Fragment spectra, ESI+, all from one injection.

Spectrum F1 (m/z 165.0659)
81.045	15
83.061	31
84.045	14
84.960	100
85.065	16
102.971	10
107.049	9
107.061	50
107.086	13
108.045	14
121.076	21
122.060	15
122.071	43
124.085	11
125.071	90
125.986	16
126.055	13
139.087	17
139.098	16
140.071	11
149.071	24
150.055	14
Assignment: Ion C8H9N2O2+, likely [M+H]+ of C8H8N2O2; structure open. RT = 8.0 min

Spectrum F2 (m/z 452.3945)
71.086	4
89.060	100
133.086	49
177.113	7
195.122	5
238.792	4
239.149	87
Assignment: Likely CCCCCCCCCCCCCCOCCOCCOCCOCCOCCO or a close isomer (C24H50O6, [M+NH4]+). Likely class: Organooxygen compounds. Estimated probability 0.75. RT = 8.0 min.
Peaks: 71.086 C5H11+; 195.122 C8H19O5+; 239.149 C10H23O6+
Ranked candidates for C24H50O6 [M+NH4]+: 0.75 CCCCCCCCCCCCCCOCCOCCOCCOCCOCCO; 0.25 not listed

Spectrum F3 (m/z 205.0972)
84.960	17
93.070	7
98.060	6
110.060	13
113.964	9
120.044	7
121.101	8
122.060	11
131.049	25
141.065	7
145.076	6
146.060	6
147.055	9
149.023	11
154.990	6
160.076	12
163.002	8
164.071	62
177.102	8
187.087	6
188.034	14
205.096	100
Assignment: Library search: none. Formula candidates: C11H13N2O2+, score 0.85. If right, neutral C11H12N2O2, [M+H]+. If C11H13N2O2+: assigned ions: 187.087 C11H11N2O+, 177.102 C10H13N2O+, 164.071 C9H10NO2+, 160.076 C10H10NO+, 147.055 C8H7N2O+, 146.060 C9H8NO+, 145.076 C9H9N2+, 141.065 C6H9N2O2+, 131.049 C9H7O+, 122.060 C7H8NO+, 121.101 C9H13+, 120.044 C7H6NO+, 110.060 C6H8NO+, 98.060 C5H8NO+, 93.070 C7H9+. Losses from the precursor: CO to 177.102, CH3NO to 160.076. RT = 8.0 min

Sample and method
Acquired on: Q Exactive Plus
Preparation in this study: Compound spotted (50 uL, 10 uM), swabbed, extracted immediately in 50% ethanol; LC-MS on Q Exactive Plus, positive mode.
Sample: run type: standard; method: positive mode, Q Exactive Plus; material: carnitine standard
Data set: Swab revision data redo 11 22 2022 backup data
Repository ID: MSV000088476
